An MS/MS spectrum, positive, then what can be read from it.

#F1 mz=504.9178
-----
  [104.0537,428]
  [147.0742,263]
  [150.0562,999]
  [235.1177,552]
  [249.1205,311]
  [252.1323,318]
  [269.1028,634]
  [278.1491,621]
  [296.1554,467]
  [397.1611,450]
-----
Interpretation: By mass alone: 147.0742 C5H11N2O3+. No formula scored well. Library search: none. Elutes at 165 s.

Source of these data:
Organism: Staphylococcus aureus
Instrument: maXis
Preparation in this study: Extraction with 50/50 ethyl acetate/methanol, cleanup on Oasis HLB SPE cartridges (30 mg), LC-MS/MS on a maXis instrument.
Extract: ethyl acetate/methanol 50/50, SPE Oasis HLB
Clinical group: atopic dermatitis
Material: bacterial isolate extract
Project: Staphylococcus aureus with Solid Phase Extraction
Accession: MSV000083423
